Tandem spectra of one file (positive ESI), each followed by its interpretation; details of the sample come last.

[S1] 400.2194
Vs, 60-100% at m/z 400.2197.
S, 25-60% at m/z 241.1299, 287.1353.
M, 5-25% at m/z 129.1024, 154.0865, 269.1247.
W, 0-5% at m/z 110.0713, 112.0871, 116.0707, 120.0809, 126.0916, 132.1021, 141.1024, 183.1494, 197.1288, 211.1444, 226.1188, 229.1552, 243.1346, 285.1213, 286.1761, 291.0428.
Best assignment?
Tentative composition C17H30N5O6+. This ion alone may not settle the call. Retention 2.2 min.

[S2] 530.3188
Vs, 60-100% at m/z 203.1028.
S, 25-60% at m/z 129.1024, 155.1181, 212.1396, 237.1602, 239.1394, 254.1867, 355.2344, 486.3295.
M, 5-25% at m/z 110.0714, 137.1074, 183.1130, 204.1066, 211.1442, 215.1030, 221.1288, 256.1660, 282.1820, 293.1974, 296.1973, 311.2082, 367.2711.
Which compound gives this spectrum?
Precursor loses CO2 to 486.3295. Small ions: 155.1181 C8H15N2O+, 137.1074 C8H13N2+, 110.0714 C5H8N3+. Tentative formulas, best first: C24H44N5O8+, score 0.17. Retention 2.2 min.

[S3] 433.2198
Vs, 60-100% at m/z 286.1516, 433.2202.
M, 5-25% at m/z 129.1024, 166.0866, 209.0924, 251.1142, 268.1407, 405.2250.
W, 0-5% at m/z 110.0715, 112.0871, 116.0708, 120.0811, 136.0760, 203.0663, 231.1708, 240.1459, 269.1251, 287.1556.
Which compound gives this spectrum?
Precursor loses CO to 405.2250. Ion C20H29N6O5+, likely [M+H]+ of C20H28N6O5; structure open. Class: Polypeptides. Retention 2.0 min.

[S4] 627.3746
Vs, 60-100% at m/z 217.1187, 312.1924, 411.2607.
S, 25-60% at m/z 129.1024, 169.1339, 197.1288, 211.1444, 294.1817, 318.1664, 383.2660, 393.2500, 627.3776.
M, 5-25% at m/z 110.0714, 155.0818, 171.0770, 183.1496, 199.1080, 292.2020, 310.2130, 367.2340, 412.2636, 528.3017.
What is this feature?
[M+H]+ of C29H50N6O9; a weak lead is CCC(C)C(NC(=O)C1CCCN1C(=O)C(N)C(C)C)C(=O)NC(C(=O)N1CCCC1C(=O)NC(C(=O)O)C(C)O)C(C)O or something close to it. Class: Polypeptides. Retention 2.1 min.
Structure candidates for C29H50N6O9 [M+H]+, most likely first: 0.38 CCC(C)C(NC(=O)C1CCCN1C(=O)C(N)C(C)C)C(=O)NC(C(=O)N1CCCC1C(=O)NC(C(=O)O)C(C)O)C(C)O | 0.04 CC(C)CC(NC(=O)C1CCCN1C(=O)C(N)C(C)C)C(=O)NC(C(=O)N1CCCC1C(=O)NC(C(=O)O)C(C)O)C(C)O (in silico) | 0.58 none of these

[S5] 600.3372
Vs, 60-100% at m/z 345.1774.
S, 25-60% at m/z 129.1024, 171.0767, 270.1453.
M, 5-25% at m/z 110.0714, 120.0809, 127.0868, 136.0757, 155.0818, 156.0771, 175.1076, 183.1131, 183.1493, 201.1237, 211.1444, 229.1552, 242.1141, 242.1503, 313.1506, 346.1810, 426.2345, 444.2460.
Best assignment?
Ion C26H46N7O9+, likely [M+H]+ of C26H45N7O9; structure open. Retention 2.3 min.

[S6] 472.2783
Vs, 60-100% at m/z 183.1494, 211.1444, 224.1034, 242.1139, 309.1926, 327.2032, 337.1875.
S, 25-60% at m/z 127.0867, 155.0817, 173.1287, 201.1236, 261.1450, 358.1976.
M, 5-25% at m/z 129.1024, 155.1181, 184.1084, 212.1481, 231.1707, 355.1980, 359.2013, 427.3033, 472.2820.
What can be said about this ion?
Tentative composition C21H38N5O7+. Retention 2.2 min.

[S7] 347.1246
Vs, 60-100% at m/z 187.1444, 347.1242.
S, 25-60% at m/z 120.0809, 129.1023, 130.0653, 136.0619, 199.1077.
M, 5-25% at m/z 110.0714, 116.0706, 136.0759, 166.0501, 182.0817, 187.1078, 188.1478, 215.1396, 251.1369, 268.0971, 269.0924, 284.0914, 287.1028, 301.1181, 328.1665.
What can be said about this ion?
Precursor loses CH2O2 to 301.1181, C2H4O2 to 287.1028. Tentative composition C17H19N2O6+. This scan alone may not settle the call. Retention 2.4 min.

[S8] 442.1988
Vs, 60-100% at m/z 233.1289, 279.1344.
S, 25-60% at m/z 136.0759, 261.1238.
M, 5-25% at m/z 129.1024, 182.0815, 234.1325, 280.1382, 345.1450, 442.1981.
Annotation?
[M+H]+ of C23H27N3O6; a weak lead is Pro-Tyr-Tyr, O=C(O)C(Cc1ccc(O)cc1)NC(=O)C(Cc1ccc(O)cc1)NC(=O)C1CCCN1 or something close to it. Class: Polypeptides. Retention 2.0 min.
Structure candidates for C23H27N3O6 [M+H]+, most likely first: 0.38 Pro-Tyr-Tyr, O=C(O)C(Cc1ccc(O)cc1)NC(=O)C(Cc1ccc(O)cc1)NC(=O)C1CCCN1 | 0.62 none of these

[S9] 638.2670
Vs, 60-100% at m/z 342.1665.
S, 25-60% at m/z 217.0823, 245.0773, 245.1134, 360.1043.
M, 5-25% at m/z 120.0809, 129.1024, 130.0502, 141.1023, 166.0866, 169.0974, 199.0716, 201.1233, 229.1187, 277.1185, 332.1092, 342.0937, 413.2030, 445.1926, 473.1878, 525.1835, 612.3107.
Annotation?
Ion C28H40N5O12+, likely [M+H]+ of C28H39N5O12; structure open. Class: Carboxylic acids and derivatives. This scan alone may not settle the call. Retention 2.4 min.

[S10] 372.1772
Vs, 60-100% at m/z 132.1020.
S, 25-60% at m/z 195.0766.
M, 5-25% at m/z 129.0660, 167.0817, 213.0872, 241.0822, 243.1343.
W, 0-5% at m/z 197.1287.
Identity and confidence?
Precursor loses C5H7NO3 to 243.1343. Ion C16H26N3O7+, likely [M+H]+ of C16H25N3O7; structure open. Retention 2.3 min.
Structure candidates, most likely first: 0.05 Glu-Glu-Ile, CCC(C)C(NC(=O)C(CCC(=O)O)NC(=O)C(N)CCC(=O)O)C(=O)O as [M+H-H2O]+ | 0.04 Glu-Glu-Leu, CC(C)CC(NC(=O)C(CCC(=O)O)NC(=O)C(N)CCC(=O)O)C(=O)O as [M+H-H2O]+ | 0.04 CCC(C)C(NC(=O)C(CCC(=O)O)NC(=O)C1CCC(=O)N1)C(=O)O as [M+H]+ (in silico) | 0.87 none of these

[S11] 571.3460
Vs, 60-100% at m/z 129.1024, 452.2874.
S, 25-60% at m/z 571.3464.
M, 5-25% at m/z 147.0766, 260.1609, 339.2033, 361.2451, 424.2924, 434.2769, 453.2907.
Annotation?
Ion C26H47N6O8+, likely [M+H]+ of C26H46N6O8; structure open. Class: Macrolactams. This scan alone may not settle the call. Retention 2.2 min.

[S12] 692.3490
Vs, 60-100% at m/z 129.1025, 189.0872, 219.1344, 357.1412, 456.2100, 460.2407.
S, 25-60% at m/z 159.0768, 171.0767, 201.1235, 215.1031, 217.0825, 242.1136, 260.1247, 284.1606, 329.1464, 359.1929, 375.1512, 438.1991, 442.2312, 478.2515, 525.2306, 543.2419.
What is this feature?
Small ions: 171.0767 C7H11N2O3+, 159.0768 C6H11N2O3+. Retention 2.1 min.

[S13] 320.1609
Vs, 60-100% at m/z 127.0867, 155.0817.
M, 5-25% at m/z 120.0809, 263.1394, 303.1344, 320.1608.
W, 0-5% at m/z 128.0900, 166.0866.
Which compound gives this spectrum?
Likely Gly-Pro-Phe, NCC(=O)N1CCCC1C(=O)NC(Cc1ccccc1)C(=O)O or a close isomer (C16H21N3O4, [M+H]+). Retention 2.1 min.
Structure candidates for C16H21N3O4 [M+H]+, most likely first: 0.74 Gly-Pro-Phe, NCC(=O)N1CCCC1C(=O)NC(Cc1ccccc1)C(=O)O | 0.26 none of these

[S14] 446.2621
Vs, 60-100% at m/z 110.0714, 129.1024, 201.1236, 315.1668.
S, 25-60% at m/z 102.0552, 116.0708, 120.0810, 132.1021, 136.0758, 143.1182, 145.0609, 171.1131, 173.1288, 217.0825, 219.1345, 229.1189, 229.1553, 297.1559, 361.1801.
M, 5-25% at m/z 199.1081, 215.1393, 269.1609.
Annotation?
Small ions: 171.1131 C8H15N2O2+, 132.1021 C6H14NO2+, 110.0714 C5H8N3+. Often a marker: 110.0714 (histidine immonium); isomers are possible. Tentative formulas, best first: C19H36N5O7+, score 0.18. Retention 2.0 min.

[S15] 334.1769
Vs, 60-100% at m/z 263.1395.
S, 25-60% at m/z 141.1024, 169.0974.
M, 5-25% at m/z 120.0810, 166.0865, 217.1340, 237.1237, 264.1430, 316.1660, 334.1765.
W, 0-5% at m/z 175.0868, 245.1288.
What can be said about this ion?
Precursor loses H2O to 316.1660. [M+H]+ of C17H23N3O4; a weak lead is Ala-Pro-Phe, CC(N)C(=O)N1CCCC1C(=O)NC(Cc1ccccc1)C(=O)O or something close to it. Retention 2.0 min.

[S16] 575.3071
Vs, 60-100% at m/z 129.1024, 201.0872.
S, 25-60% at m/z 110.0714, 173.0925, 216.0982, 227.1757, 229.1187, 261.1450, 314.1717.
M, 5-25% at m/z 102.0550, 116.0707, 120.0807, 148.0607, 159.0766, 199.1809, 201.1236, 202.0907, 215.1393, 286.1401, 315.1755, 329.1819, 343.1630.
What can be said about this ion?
Small ions: 173.0925 C7H13N2O3+, 148.0607 C5H10NO4+, 110.0714 C5H8N3+. Often a marker: 110.0714 (histidine immonium); isomers are possible. Tentative formulas, best first: C29H43N4O8+, score 0.20. Retention 2.3 min.

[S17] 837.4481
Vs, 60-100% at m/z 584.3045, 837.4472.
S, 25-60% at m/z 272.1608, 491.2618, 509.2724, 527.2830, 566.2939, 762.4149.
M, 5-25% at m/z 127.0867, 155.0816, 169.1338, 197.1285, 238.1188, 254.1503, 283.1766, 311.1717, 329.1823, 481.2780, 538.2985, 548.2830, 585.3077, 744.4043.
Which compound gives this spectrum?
Precursor loses C2H5NO2 to 762.4149. Small ions: 169.1338 C9H17N2O+, 155.0816 C7H11N2O2+, 127.0867 C6H11N2O+. Retention 2.3 min.

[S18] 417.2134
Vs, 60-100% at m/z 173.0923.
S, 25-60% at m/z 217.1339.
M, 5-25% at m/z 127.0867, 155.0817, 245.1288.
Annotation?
[M+H]+ of C21H28N4O5; a weak lead is O=C(O)CNC(=O)C1CCCN1C(=O)C(Cc1ccccc1)NC(=O)C1CCCN1 or something close to it. Retention 2.4 min.
Structure candidates for C21H28N4O5 [M+H]+, most likely first: 0.53 O=C(O)CNC(=O)C1CCCN1C(=O)C(Cc1ccccc1)NC(=O)C1CCCN1 | 0.47 none of these

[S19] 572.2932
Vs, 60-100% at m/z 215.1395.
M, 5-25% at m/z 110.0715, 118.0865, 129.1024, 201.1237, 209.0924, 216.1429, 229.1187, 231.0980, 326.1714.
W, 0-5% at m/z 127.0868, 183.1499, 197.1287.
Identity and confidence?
Ion C25H42N5O10+, likely [M+H]+ of C25H41N5O10; structure open. Retention 2.1 min.

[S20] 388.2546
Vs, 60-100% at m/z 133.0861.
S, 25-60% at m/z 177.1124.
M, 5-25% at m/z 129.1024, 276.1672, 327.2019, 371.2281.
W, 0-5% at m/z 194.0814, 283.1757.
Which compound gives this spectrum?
Precursor loses NH3 to 371.2281. [M+NH4]+ of C16H34O9, probably Octaethylene glycol, OCCOCCOCCOCCOCCOCCOCCOCCO. Class: Organooxygen compounds. Retention 2.2 min.
Structure candidates for C16H34O9 [M+NH4]+, most likely first: 0.89 Octaethylene glycol, OCCOCCOCCOCCOCCOCCOCCOCCO | 0.11 none of these

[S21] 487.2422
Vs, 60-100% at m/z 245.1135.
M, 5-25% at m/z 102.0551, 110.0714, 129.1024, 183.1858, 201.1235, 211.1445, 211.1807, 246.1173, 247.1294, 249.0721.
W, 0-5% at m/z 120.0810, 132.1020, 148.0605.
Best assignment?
Small ions: 110.0714 C5H8N3+, 102.0551 C4H8NO2+. Retention 2.3 min.

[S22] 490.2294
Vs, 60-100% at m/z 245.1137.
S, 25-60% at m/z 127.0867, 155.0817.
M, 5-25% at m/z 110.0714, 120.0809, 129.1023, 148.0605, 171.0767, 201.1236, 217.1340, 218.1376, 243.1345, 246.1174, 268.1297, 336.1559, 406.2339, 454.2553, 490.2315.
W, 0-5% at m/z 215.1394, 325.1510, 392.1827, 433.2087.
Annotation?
Ion C23H32N5O7+, likely [M+H]+ of C23H31N5O7; structure open. Class: Polypeptides. Retention 2.1 min.

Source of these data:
Organism or sample type: Pseudomonas sp. GV085
Acquired on: Q Exactive
Preparation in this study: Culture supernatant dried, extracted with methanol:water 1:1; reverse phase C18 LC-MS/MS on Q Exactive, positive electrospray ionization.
Extract: methanol-water (1:1)
Strain: Pseudomonas sp. GV085
Method: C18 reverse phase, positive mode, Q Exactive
Medium: R2A
Material: culture supernatant
Data set: Populus trees 153 microbial isolates
